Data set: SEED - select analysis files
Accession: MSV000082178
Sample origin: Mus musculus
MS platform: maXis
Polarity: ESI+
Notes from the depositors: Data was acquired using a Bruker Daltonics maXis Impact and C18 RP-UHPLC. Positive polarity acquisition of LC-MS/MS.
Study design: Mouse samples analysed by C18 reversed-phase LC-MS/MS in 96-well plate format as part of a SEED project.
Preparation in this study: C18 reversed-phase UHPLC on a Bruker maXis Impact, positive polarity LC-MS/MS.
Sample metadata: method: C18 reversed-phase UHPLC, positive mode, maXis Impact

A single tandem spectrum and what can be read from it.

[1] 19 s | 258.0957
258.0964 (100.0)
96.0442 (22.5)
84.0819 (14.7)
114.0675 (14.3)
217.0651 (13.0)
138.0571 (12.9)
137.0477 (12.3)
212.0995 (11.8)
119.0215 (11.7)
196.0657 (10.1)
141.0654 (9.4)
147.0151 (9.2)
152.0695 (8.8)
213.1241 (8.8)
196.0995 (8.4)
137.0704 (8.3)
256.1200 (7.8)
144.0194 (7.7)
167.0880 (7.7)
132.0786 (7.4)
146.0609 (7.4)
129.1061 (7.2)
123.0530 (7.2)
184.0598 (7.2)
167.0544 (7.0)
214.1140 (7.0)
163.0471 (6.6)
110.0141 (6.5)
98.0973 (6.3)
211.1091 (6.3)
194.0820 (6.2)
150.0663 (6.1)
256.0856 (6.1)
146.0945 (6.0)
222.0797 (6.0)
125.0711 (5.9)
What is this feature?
Composition C9H17NNaO6+; not identified further. Another ion of the same compound would help confirm this.
